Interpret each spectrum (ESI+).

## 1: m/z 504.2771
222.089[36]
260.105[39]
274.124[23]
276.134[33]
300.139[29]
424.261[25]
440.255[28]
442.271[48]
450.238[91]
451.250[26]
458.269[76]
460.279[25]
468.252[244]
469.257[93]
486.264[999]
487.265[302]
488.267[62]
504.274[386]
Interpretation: Mass differences fit H2O to 486.264, 2 H2O to 468.252. No confident formula. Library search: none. Retention time: 13.4 min.

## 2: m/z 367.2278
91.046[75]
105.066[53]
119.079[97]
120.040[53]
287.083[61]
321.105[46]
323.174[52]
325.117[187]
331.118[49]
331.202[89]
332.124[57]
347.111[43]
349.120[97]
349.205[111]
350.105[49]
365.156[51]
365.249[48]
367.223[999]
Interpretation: Low-mass fragments fit 105.066 C3H9N2O2+. No confident formula. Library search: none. Retention time: 13.7 min.

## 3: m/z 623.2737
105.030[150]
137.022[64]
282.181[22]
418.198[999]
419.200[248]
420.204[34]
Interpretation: Best ion formula, uncertain: C32H39N4O9+. Retention time: 13.9 min.
Fragment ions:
  105.030 C2H5N2O3+
  418.198 C21H28N3O6+

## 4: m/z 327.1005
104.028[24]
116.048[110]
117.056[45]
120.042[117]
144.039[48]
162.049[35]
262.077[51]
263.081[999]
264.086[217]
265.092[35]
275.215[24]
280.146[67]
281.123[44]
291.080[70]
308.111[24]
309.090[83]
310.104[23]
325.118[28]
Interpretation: Ranked ion formulas (unconfirmed): C12H20N2NaO5S+, score 0.13. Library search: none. Retention time: 14.1 min.

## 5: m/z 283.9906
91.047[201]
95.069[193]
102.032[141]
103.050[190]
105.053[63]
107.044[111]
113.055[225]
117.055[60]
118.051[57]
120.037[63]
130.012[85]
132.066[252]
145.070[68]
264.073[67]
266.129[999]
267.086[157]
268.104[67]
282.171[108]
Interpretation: No confident formula. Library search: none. Retention time: 13.8 min.

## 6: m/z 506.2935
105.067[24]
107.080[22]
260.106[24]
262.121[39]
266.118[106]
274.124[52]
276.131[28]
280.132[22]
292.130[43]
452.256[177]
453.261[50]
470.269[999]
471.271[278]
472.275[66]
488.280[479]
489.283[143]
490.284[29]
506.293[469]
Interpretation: Mass differences fit H2O to 488.280, 2 H2O to 470.269. No confident formula. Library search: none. Retention time: 13.6 min.

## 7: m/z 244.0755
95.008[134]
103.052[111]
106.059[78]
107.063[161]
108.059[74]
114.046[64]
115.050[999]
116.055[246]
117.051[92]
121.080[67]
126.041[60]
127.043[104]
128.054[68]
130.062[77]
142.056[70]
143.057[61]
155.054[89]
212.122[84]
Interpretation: Ranked ion formulas (unconfirmed): C9H14N3O3S+, score 0.10. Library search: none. Retention time: 14.2 min.

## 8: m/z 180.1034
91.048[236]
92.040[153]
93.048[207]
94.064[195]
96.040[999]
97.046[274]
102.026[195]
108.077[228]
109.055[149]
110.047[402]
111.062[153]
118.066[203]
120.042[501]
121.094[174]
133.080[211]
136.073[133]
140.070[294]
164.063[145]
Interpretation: Ion C10H14NO2+, likely [M+H]+ of C10H13NO2; structure open. Some main peaks are unassigned, so the spectrum may be mixed. Retention time: 13.8 min.

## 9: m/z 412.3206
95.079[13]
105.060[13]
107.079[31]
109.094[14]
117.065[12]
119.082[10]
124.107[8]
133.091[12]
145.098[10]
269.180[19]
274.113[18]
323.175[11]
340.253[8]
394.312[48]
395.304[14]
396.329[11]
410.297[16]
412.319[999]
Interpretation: Low-mass fragments fit 117.065 C4H9N2O2+. No confident formula. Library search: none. Retention time: 13.5 min.

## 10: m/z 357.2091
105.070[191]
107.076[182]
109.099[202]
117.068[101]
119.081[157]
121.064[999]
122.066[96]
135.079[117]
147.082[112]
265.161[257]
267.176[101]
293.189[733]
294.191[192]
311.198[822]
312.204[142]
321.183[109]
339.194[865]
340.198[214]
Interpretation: Ion C22H29O4+, likely [M+H]+ of C22H28O4; structure open. Class: Steroids and steroid derivatives. Retention time: 14.1 min.
Ranked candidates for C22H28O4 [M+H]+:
  CC(C(=O)O)C1CCC2C3CCC4=CC(=O)C=CC4(C)C3C(=O)CC12C: 8%
  CC1CC2C3CCC4=CC(=O)C=CC4(C)C3CCC2(C)C1C(=O)C(=O)O: 5%
  CC(C(=O)O)C1CCC2C3CCC4=CC(=O)C=CC4(C)C3CC(=O)C12C (in silico): 5%
  CC1CC2C3CCC4=CC(=O)C=CC4(C)C34OC4CC2(C)C1C(=O)CO: 4%
  not listed: 78%
Fragment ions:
  105.070 C8H9+
  121.064 C8H9O+
  147.082 C10H11O+
  265.161 C19H21O+ (C3H8O3 lost)
  267.176 C19H23O+ (C3H6O3 lost)
  293.189 C21H25O+ (CH2O2 + H2O lost)
  321.183 C22H25O2+ (2 H2O lost)
  339.194 C22H27O3+ (H2O lost)

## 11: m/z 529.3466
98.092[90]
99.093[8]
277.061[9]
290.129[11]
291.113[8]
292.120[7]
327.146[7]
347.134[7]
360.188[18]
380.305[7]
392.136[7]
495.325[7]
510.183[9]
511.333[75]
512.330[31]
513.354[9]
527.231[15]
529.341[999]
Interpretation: Mass differences fit H2O to 511.333. Low-mass fragments fit 99.093 C5H11N2+. No confident formula. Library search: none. Retention time: 14.2 min.

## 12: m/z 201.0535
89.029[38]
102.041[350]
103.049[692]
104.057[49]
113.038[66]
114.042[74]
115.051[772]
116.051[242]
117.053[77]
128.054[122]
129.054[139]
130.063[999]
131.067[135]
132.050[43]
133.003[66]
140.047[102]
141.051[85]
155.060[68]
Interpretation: Mass differences fit C3H2O3 to 115.051. No confident formula. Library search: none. Retention time: 14.2 min.

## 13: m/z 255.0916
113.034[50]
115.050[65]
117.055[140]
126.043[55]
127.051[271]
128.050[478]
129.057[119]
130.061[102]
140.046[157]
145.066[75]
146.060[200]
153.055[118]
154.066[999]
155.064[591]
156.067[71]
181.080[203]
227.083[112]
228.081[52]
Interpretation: Probably not a sample metabolite as such: calcium adduct ion, CaC9H17N3O3+. Retention time: 14.2 min.

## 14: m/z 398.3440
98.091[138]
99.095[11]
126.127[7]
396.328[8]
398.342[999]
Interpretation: Ion formula C27H44NO+; adduct and structure open. This scan alone may not settle the call. Retention time: 14.0 min.

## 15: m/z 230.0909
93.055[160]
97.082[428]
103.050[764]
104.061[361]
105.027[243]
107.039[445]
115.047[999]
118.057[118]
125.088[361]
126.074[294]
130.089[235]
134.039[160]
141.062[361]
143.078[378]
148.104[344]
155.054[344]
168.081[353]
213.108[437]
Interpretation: Low-mass fragments fit 103.050 C3H7N2O2+, 93.055 C3H9O3+. No confident formula. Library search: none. Retention time: 13.3 min.

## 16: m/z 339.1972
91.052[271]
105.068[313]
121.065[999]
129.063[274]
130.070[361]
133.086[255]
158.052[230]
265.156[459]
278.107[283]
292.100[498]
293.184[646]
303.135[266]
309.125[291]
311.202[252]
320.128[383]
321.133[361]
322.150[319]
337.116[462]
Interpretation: Mass differences fit CO to 311.202. No confident formula. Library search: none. Retention time: 14.1 min.

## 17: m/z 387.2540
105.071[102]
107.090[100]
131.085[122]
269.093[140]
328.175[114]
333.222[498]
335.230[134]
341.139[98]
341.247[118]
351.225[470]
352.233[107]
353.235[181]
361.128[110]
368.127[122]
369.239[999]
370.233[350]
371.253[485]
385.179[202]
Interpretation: Best ion formula, uncertain: C24H35O4+. Retention time: 13.5 min.

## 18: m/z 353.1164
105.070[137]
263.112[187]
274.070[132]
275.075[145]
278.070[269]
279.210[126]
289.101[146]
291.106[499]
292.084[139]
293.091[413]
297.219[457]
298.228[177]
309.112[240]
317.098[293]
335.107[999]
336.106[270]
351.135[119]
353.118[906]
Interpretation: Low-mass fragments fit 105.070 C8H9+. No confident formula. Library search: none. Retention time: 13.4 min.

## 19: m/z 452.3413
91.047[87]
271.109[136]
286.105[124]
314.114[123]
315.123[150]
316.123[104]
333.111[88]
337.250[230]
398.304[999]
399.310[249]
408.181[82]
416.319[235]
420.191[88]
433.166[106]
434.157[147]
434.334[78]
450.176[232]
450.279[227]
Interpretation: Best ion formula, uncertain: C26H46NO5+. Retention time: 14.0 min.

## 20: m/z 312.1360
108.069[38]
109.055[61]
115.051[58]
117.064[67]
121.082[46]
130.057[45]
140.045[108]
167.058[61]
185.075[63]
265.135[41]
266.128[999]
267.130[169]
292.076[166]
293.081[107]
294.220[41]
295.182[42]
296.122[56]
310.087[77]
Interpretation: Mass differences fit CH2O2 to 266.128. Ranked ion formulas (unconfirmed): C17H18N3O3+, score 0.79. The first would be C17H17N3O3 as [M+H]+. Under C17H18N3O3+: fragment formulas: 266.128 C16H16N3O+, 140.045 C5H6N3O2+, 115.051 C4H7N2O2+. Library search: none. Retention time: 14.0 min.

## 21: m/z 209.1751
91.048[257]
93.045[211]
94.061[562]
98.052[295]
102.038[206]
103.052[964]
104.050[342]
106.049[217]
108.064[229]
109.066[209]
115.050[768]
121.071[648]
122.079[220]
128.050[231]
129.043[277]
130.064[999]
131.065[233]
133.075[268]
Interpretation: No confident formula. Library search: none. Retention time: 13.8 min.

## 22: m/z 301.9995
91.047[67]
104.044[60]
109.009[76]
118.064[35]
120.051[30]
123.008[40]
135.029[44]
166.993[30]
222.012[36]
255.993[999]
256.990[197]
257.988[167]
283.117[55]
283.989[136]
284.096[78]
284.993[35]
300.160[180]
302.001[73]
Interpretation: Best ion formula, uncertain: C12H10Cl2NO4+. Retention time: 13.8 min.
Fragment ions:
  255.993 C11H8Cl2NO2+ (CH2O2 lost)
  283.989 C12H8Cl2NO3+ (H2O lost)
  302.001 precursor

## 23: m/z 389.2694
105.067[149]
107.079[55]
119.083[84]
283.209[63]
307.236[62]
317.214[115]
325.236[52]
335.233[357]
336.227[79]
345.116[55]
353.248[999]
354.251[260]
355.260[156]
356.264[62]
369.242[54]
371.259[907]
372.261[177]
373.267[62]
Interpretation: Ion C24H37O4+, likely [M+H]+ of C24H36O4; structure open. Class: Steroids and steroid derivatives. Retention time: 13.8 min.
Fragment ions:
  317.214 C20H29O3+ (C4H8O lost)
  325.236 C19H33O4+ (C5H4 lost)
  353.248 C24H33O2+ (2 H2O lost)
  371.259 C24H35O3+ (H2O lost)

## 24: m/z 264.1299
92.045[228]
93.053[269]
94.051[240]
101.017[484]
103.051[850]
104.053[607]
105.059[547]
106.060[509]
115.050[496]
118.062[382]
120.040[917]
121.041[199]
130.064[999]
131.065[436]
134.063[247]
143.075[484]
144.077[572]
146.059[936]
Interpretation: Low-mass fragments fit 115.050 C4H7N2O2+. No confident formula. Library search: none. Retention time: 13.3 min.

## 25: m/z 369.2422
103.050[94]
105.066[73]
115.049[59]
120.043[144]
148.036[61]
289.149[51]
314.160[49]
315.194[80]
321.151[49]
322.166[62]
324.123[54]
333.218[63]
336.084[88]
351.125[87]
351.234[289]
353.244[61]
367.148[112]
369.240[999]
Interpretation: Mass differences fit 2 H2O to 333.218. Low-mass fragments fit 115.049 C4H7N2O2+, 103.050 C3H7N2O2+. No confident formula. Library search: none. Retention time: 13.5 min.

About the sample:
Organism: Bacillus velezensis
Mass spectrometer: micrOTOF-Q II
Preparation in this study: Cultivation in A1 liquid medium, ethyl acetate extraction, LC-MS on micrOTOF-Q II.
Run details: medium: A1 liquid medium; extract: ethyl acetate; material: culture extract
Data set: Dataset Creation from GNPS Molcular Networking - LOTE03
